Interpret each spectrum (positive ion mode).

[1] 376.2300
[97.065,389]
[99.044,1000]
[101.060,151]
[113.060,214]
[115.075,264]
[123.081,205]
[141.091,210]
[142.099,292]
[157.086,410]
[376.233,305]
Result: Tentative formulas, best first: C16H35NNaO7+ (score 0.81, explains 94%). The first would be C16H35NO7 as [M+Na]+. If C16H35NNaO7+: main product ions: 157.086 C8H13O3+, 141.091 C8H13O2+, 123.081 C8H11O+, 115.075 C6H11O2+, 113.060 C6H9O2+, 101.060 C5H9O2+, 99.044 C5H7O2+, 97.065 C6H9O+. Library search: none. tR 12.2 min.

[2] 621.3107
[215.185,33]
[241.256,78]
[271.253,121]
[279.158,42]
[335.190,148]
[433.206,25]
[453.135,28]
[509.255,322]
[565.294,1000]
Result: The ion is C33H51O7P2+. A better scan would help confirm this. tR 12.3 min.

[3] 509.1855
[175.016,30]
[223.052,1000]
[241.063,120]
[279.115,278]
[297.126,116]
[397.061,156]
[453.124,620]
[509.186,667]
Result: Likely metal adduct ion. tR 12.3 min.

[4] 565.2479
[104.107,230]
[215.143,269] C15H19O+
[223.052,707] C11H12O3P+
[271.206,324] C19H27O+
[279.115,590] C15H20O3P+
[335.178,147] C19H28O3P+
[397.062,102] C17H19O7P2+ (C12H24 lost)
[453.124,558] C21H27O7P2+ (C8H16 lost)
[509.186,1000] C25H35O7P2+ (C4H8 lost)
[565.248,225] C29H43O7P2+ (precursor)
Result: Tentative composition C29H43O7P2+. tR 12.4 min.

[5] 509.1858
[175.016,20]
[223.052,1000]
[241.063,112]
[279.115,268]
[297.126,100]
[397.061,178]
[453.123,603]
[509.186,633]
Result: Likely metal adduct ion. tR 12.5 min.

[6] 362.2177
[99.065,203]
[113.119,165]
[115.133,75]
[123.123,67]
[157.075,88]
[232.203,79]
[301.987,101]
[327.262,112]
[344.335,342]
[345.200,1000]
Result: The ion is C17H32NO7+. A better scan would help confirm this. tR 12.5 min.

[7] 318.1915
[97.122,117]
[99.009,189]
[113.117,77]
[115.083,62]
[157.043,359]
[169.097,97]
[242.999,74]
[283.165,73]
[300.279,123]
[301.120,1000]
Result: The ion is C15H28NO6+. A better scan would help confirm this. Some main peaks are unassigned, so the spectrum may be mixed. tR 12.5 min.

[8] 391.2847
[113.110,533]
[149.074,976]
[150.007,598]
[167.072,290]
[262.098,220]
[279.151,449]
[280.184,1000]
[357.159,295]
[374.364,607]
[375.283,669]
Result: Tentative composition C24H39O4+. A better scan would help confirm this. Some main peaks are unassigned, so the spectrum may be mixed. tR 12.6 min.

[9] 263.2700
[104.992,116]
[109.101,22]
[123.080,25]
[132.138,1000] C7H18NO+ (C7H17NO lost)
[203.106,26]
[217.122,23]
[245.117,28]
[245.154,64]
[245.189,24]
[245.227,37]
Result: Tentative composition C14H35N2O2+. tR 12.6 min.

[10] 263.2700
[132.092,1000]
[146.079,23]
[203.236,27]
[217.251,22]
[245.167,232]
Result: Tentative composition C14H35N2O2+. A better scan would help confirm this. Some main peaks are unassigned, so the spectrum may be mixed. tR 12.6 min.

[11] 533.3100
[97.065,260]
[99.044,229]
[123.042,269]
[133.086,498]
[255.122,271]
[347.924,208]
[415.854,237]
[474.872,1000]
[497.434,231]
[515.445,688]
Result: Tentative composition C30H45O8+. A better scan would help confirm this. tR 12.6 min.

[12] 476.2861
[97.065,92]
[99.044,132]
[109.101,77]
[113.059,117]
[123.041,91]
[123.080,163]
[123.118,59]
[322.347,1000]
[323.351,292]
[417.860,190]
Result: By mass alone: 123.118 C9H15+, 109.101 C8H13+. No formula scored well. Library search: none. tR 12.6 min.

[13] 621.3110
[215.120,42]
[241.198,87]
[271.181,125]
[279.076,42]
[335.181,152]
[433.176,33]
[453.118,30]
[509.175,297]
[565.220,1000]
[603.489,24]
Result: The ion is C33H51O7P2+. A better scan would help confirm this. Some main peaks are unassigned, so the spectrum may be mixed. tR 12.6 min.

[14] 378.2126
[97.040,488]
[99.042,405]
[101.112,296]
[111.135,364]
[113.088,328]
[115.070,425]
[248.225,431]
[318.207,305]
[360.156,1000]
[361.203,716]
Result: Tentative composition C17H32NO8+. A better scan would help confirm this. Some main peaks are unassigned, so the spectrum may be mixed. tR 12.7 min.

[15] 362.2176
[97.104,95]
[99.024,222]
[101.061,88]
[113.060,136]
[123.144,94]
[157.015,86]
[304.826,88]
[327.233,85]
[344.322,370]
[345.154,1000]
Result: The ion is C17H32NO7+. A better scan would help confirm this. tR 12.7 min.

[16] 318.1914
[95.085,69] C7H11+
[97.065,503] C6H9O+
[99.044,1000] C5H7O2+
[101.060,181] C5H9O2+
[113.060,94] C6H9O2+
[115.075,356] C6H11O2+
[123.081,103] C8H11O+ (C7H17NO5 lost)
[141.091,78] C8H13O2+ (C7H15NO4 lost)
[157.086,426] C8H13O3+ (C7H15NO3 lost)
[169.086,78] C9H13O3+ (C6H15NO3 lost)
Result: Likely formula C15H24O6 ([M+NH4]+, ion C15H28NO6+). tR 12.7 min.
Structure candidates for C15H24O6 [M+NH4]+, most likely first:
- 0.11 CC=COC1C(C2COC(C)(C)O2)OC2OC(C)(C)OC21
- 0.89 none of these

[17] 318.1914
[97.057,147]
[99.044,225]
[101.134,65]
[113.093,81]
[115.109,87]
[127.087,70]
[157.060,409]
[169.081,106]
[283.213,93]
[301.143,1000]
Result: The ion is C15H28NO6+. A better scan would help confirm this. Some main peaks are unassigned, so the spectrum may be mixed. tR 12.8 min.

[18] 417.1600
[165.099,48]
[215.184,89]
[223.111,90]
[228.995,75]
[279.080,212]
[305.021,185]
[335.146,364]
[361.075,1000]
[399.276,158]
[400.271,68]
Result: Tentative composition C19H31O6P2+. A better scan would help confirm this. tR 12.8 min.

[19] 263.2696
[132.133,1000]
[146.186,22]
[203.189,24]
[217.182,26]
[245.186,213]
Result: Tentative composition C14H35N2O2+. A better scan would help confirm this. Some main peaks are unassigned, so the spectrum may be mixed. tR 12.8 min.

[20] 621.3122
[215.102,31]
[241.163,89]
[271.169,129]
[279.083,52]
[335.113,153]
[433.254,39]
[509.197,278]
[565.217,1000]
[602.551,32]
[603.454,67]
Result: The ion is C33H51O7P2+. A better scan would help confirm this. Some main peaks are unassigned, so the spectrum may be mixed. tR 12.8 min.

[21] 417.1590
[117.010,52]
[147.021,64] C5H8O3P+
[147.117,89] C11H15+
[165.031,52]
[223.052,30] C11H12O3P+ (C8H19O3P lost)
[229.003,148] C5H11O6P2+ (C14H20 lost)
[279.115,31] C15H20O3P+ (C4H11O3P lost)
[305.034,50] C11H15O6P2+ (C8H16 lost)
[361.097,122] C15H23O6P2+ (C4H8 lost)
[417.159,1000] C19H31O6P2+ (precursor)
Result: Likely formula C19H30O6P2 ([M+H]+, ion C19H31O6P2+). tR 12.9 min.
Structure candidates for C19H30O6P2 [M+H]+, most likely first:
- 0.55 CC(C)(C)c1ccc(OP2OCC3(COP(O)OC3)CO2)c(C(C)(C)C)c1
- 0.45 none of these

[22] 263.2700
[104.992,101]
[123.081,22]
[132.138,1000] C7H18NO+ (C7H17NO lost)
[203.107,23]
[217.123,21]
[217.159,26]
[245.117,33]
[245.153,67]
[245.226,34]
Result: Tentative composition C14H35N2O2+. tR 12.9 min.

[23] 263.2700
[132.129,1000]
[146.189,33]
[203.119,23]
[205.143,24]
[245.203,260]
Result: Tentative composition C14H35N2O2+. A better scan would help confirm this. Some main peaks are unassigned, so the spectrum may be mixed. tR 12.9 min.

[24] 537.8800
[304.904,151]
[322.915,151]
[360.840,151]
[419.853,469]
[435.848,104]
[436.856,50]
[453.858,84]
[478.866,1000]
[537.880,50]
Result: Likely inorganic or metal-containing ion. tR 13.0 min.

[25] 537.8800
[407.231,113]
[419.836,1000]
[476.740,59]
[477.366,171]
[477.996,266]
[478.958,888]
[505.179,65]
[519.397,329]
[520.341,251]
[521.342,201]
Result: Likely inorganic or metal-containing ion. A better scan would help confirm this. tR 13.0 min.

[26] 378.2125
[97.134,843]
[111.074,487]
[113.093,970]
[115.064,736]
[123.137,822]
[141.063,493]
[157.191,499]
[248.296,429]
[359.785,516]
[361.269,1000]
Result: Tentative composition C17H32NO8+. A better scan would help confirm this. tR 13.1 min.

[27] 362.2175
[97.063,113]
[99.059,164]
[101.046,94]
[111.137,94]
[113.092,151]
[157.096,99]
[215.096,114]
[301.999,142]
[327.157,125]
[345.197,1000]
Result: The ion is C17H32NO7+. A better scan would help confirm this. tR 13.1 min.

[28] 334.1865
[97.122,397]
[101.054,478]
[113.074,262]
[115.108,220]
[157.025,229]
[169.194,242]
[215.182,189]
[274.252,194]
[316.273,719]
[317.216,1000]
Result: Tentative composition C15H28NO7+. A better scan would help confirm this. tR 13.1 min.

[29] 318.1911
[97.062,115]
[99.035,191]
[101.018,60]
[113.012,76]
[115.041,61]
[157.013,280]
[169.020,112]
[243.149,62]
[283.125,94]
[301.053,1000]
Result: The ion is C15H28NO6+. A better scan would help confirm this. Some main peaks are unassigned, so the spectrum may be mixed. tR 13.1 min.

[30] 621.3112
[117.010,171]
[363.173,49] C20H28O4P+
[377.092,121] C15H23O7P2+
[433.155,38] C19H31O7P2+ (C14H20 lost)
[453.124,54] C21H27O7P2+ (C12H24 lost)
[479.175,42] C24H33O6P2+ (C9H18O lost)
[509.186,187] C25H35O7P2+ (C8H16 lost)
[535.238,81] C28H41O6P2+ (C5H10O lost)
[565.249,162] C29H43O7P2+ (C4H8 lost)
[621.311,1000] C33H51O7P2+ (precursor)
Result: Likely formula C33H50O7P2 ([M+H]+, ion C33H51O7P2+). A better scan would help confirm this. tR 13.1 min.
Structure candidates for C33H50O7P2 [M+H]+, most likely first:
- 0.29 CC(C)(C)c1ccc(OP2OCC3(CO2)COP(=O)(Oc2ccc(C(C)(C)C)cc2C(C)(C)C)OC3)c(C(C)(C)C)c1
- 0.03 CC(C)(C)c1ccc(OP2(=O)OCC3(CO2)COP(=O)(c2ccc(C(C)(C)C)cc2C(C)(C)C)OC3)c(C(C)(C)C)c1 (in silico)
- 0.68 none of these

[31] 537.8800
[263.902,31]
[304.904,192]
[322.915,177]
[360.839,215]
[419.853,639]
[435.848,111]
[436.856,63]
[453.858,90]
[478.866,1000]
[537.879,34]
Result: Likely inorganic or metal-containing ion. tR 13.1 min.

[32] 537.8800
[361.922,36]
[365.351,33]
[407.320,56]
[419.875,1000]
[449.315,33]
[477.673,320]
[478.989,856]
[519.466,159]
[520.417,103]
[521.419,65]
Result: Likely inorganic or metal-containing ion. A better scan would help confirm this. tR 13.1 min.

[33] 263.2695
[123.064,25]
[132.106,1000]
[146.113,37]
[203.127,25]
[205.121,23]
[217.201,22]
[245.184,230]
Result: Tentative composition C14H35N2O2+. A better scan would help confirm this. Some main peaks are unassigned, so the spectrum may be mixed. tR 13.2 min.

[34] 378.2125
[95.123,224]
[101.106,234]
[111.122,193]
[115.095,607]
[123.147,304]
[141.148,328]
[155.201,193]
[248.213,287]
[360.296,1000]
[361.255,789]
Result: Tentative composition C17H32NO8+. A better scan would help confirm this. tR 13.2 min.

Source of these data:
Mass spectrometer: LTQ Velos ETD
Run type: pooled QC
Method: LC-MS/MS lipidomics, positive mode
Project: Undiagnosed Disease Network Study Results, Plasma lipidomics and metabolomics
Keywords: metabolomics, lipidomics, rare disease, undiagnosed diseases, plasma
